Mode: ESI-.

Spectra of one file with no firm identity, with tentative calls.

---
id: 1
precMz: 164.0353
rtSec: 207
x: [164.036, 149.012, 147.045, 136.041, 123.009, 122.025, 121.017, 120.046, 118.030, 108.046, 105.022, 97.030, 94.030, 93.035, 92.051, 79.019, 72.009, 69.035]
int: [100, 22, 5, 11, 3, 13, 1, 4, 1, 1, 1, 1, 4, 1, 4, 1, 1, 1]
annotation: ["precursor", null, null, "C7H6NO2- (CO lost)", null, "C6H4NO2- (C2H2O lost)", null, "C7H6NO- (CO2 lost)", null, null, null, "C5H5O2- (C3HNO lost)", "C5H4NO- (C3H2O2 lost)", "C6H5O- (C2HNO2 lost)", "C6H6N- (C2O3 lost)", null, "C2H2NO2- (C6H4O lost)", null]
Annotation: Tentative composition C8H6NO3-. This spectrum alone may not be enough to confirm it.
Candidates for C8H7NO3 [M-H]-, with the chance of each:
5-Pyridoxolactone, Cc1ncc2c(c1O)COC2=O: 0.21
4-Pyridoxolactone, Cc1ncc2c(c1O)C(=O)OC2: 0.06
Formylanthranilic acid, O=CNc1ccccc1C(=O)O: 0.06
Isatinic acid, Nc1ccccc1C(=O)C(=O)O: 0.03
not listed: 0.64

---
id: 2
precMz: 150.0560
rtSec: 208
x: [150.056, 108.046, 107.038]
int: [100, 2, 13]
annotation: ["precursor", "C6H6NO- (C2H2O lost)", "C6H5NO-•"]
Annotation: Likely Acetaminophen, CC(=O)Nc1ccc(O)cc1 (C8H9NO2, [M-H]-).
Candidates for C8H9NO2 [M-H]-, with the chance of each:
Acetaminophen, CC(=O)Nc1ccc(O)cc1: 0.87
5-(2-oxopropyl)-1H-pyridin-2-one, CC(=O)Cc1ccc(=O)[nH]c1: 0.05
not listed: 0.08

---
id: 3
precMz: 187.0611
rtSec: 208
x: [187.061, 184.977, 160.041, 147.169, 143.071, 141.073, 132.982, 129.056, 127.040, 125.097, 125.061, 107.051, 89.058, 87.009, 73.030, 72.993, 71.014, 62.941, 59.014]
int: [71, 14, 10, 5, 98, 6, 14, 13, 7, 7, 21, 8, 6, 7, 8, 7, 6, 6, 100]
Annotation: Neutral losses: CO2 to 143.071. Tentative formulas, best first: C8H11O5- 0.90. If right, neutral C8H12O5, [M-H]-. If C8H11O5-: assigned ions: 143.071 C7H11O3-, 129.056 C6H9O3-, 127.040 C6H7O3-, 125.061 C7H9O2-, 107.051 C7H7O-, 87.009 C3H3O3-, 73.030 C3H5O2-, 72.993 C2HO3-, 71.014 C3H3O2-, 59.014 C2H3O2-.

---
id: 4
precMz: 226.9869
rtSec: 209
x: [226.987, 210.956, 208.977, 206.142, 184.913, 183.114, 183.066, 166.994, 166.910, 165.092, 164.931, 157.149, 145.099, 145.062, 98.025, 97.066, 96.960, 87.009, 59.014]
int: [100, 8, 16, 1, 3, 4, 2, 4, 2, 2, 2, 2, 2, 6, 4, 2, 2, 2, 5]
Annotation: Neutral losses: H2O to 208.977.

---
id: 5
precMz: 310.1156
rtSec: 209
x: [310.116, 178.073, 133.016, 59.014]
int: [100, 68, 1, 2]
annotation: ["precursor", "C7H8N5O-", null, null]
Annotation: Tentatively N2,N2-Dimethylguanosine, CN(C)c1nc2c(ncn2C2OC(CO)C(O)C2O)c(=O)[nH]1 or a related isomer (C12H17N5O5, [M-H]-). Likely class: Purine nucleosides.
Candidates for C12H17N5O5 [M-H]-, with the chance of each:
N2,N2-Dimethylguanosine, CN(C)c1nc2c(ncn2C2OC(CO)C(O)C2O)c(=O)[nH]1: 0.29
not listed: 0.71

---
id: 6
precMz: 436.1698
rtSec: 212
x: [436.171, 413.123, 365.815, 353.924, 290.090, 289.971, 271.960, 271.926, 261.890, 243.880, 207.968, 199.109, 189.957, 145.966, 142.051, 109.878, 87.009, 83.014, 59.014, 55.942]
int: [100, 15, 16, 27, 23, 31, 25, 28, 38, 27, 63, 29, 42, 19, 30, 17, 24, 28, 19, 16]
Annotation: Unknown.

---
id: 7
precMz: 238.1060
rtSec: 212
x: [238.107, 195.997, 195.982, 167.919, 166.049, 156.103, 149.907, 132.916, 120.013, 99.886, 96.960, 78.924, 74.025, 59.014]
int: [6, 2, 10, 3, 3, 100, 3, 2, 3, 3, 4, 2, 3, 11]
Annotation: Not annotated.

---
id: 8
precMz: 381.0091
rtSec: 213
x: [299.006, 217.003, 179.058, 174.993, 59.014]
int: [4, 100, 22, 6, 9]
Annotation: Tentative formulas, best first: C10H14N4O6PS2- 0.09.

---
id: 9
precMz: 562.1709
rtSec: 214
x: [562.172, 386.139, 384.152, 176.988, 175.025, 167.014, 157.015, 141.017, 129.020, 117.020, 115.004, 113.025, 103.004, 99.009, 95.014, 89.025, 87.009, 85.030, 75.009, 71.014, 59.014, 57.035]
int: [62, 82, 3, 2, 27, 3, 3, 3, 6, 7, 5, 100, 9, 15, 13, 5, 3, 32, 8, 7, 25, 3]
annotation: ["precursor", "C19H21ClN5O2-", null, null, null, null, null, null, "C5H5O4-", "C4H5O4-", "C4H3O4-", "C5H5O3-", "C3H3O4-", "C4H3O3-", null, "C3H5O3-", null, "C4H5O2-", "C2H3O3-", "C3H3O2-", "C2H3O2-", null]
Annotation: Tentative composition C25H29ClN5O8-.

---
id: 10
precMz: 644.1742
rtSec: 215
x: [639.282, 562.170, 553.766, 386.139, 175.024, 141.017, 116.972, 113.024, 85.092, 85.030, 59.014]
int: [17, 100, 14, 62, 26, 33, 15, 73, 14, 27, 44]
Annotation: Unassigned.

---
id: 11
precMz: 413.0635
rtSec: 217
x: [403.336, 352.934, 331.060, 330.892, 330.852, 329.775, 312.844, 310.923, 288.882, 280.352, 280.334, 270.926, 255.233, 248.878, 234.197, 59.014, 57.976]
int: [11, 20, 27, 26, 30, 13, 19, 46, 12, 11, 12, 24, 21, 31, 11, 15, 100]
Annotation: Reads as inorganic or metal-containing ion.

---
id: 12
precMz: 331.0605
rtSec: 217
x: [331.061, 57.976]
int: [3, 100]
annotation: ["precursor", "CNS-"]
Annotation: Tentatively COC(=O)Cc1cn(C2OC(CO)C(O)C2O)c(=S)[nH]c1=O (C12H16N2O7S, [M-H]-).
Candidates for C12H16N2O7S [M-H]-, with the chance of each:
COC(=O)Cc1cn(C2OC(CO)C(O)C2O)c(=S)[nH]c1=O: 0.53
not listed: 0.47

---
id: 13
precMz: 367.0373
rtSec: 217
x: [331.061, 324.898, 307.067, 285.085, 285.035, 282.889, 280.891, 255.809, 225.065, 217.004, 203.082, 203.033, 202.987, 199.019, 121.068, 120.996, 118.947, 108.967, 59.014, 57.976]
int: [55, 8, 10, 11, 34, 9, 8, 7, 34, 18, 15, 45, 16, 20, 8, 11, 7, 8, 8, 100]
annotation: ["C12H15N2O7S- (HCl lost)", null, null, "C12H15NO7-•", null, null, null, null, null, null, "C11H11N2O2-", "C5H12ClO6-", "C6H4ClN2O4-", "C7H7N2O3S- (*n1cc(CC(=O)OC)c(=O)[nH]c1=S)", null, "C3H5O3S-", "C2ClN2S-", null, "C2H3O2- acetate or sugar cross-ring ion", "CNS-"]
Annotation: Likely COC(=O)Cc1cn(C2OC(CO)C(O)C2O)c(=S)[nH]c1=O (C12H16N2O7S, [M+Cl]-).
Candidates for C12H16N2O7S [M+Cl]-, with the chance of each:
COC(=O)Cc1cn(C2OC(CO)C(O)C2O)c(=S)[nH]c1=O: 0.70
not listed: 0.30

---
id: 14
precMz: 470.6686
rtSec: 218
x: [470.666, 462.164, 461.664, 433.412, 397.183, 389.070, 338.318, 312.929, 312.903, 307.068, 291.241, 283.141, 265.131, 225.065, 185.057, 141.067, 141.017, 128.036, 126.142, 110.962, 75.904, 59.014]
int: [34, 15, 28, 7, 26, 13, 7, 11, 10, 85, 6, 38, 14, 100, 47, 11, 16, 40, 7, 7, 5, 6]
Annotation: No confident match or formula.

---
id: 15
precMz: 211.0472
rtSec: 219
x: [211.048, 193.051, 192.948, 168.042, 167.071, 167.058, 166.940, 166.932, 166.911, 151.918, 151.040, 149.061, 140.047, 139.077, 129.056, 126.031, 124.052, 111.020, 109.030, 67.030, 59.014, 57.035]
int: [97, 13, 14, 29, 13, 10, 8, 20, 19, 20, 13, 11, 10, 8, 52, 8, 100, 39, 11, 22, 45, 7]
annotation: ["precursor", null, null, "C6H6N3O3- (HNCO lost)", null, "C6H7N4O2- (CO2 lost)", null, null, null, null, null, null, "C5H6N3O2- (C2HNO2 lost)", null, null, "C4H4N3O2- (C3H3NO2 lost)", "C5H6N3O- (C2HNO3 lost)", "C4H3N2O2-", null, "C3H3N2-", "C2H3O2-", "C3H5O-"]
Annotation: C7H7N4O4-; most likely C7H8N4O4 as [M-H]-. No structure assigned.
Candidates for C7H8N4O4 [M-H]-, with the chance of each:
Cc1c(NC(N)=O)nc(=O)[nH]c1C(=O)O (in silico): 0.08
CN1C(=O)N(C)C2=NC(=O)NC2(O)C1=O (in silico): 0.04
not listed: 0.88

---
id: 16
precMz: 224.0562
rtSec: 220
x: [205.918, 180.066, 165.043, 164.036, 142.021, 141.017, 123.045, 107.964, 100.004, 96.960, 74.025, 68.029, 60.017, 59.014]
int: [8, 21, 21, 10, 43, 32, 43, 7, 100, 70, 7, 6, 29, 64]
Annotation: Neutral losses: CO2 to 180.066.

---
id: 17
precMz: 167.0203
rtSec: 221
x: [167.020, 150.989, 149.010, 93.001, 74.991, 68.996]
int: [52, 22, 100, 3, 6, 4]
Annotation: Neutral losses: H2O to 149.010. Tentative formulas, best first: C5H11O2S2- 0.75. If right, neutral C5H12O2S2, [M-H]-. If C5H11O2S2-: fragments: 150.989 C4H7O2S2-, 149.010 C5H9OS2-, 74.991 C2H3OS-.

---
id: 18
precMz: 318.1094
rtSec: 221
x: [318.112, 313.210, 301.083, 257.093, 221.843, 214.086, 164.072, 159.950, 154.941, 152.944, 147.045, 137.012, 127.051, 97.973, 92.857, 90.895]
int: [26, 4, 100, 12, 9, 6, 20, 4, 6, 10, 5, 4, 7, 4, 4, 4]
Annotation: Neutral losses: NH3 to 301.083. Tentative formulas, best first: C15H16N3O5- 0.95. If right, neutral C15H17N3O5, [M-H]-. If C15H16N3O5-: assigned ions: 301.083 C15H13N2O5-, 257.093 C14H13N2O3-, 164.072 C9H10NO2-, 147.045 C9H7O2-, 127.051 C5H7N2O2-.

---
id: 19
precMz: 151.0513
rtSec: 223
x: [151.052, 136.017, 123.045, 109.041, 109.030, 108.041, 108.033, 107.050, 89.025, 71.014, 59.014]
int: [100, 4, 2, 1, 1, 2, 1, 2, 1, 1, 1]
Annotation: C7H7N2O2-; most likely C7H8N2O2 as [M-H]-. No structure assigned.

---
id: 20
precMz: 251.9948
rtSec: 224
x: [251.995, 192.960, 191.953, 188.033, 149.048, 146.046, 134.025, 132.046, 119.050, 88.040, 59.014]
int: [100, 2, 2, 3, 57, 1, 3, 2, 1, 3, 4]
annotation: ["precursor", null, null, "C8H7NNaO3- (O2S lost)", "C8H7NO2-•", null, "C7H4NO2-", null, null, null, "C2H3O2-"]
Annotation: Likely Paracetamol sulfate, CC(=O)Nc1ccc(OS(=O)(=O)O)cc1 (C8H9NO5S, [M+Na-2H]-). Another ion of the same compound would help confirm this.

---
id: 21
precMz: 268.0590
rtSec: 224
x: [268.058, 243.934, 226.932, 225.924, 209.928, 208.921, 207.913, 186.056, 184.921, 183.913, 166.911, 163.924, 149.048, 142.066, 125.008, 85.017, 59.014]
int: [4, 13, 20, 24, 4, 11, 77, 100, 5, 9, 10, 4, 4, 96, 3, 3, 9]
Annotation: Not annotated.

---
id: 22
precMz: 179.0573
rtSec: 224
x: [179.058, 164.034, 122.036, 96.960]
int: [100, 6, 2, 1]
annotation: ["precursor", "C6H4N4O2-•", "C5H4N3O- (C2H3NO lost)", null]
Annotation: Tentatively Theophylline, Cn1c(=O)c2[nH]cnc2n(C)c1=O or a related isomer (C7H8N4O2, [M-H]-).
Candidates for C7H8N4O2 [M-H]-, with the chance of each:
Theophylline, Cn1c(=O)c2[nH]cnc2n(C)c1=O: 0.48
1,9-dimethyl-7H-purine-6,8-dione, Cn1cnc2c([nH]c(=O)n2C)c1=O: 0.08
1,7-dimethyl-9H-purine-6,8-dione, Cn1cnc2[nH]c(=O)n(C)c2c1=O: 0.06
not listed: 0.38
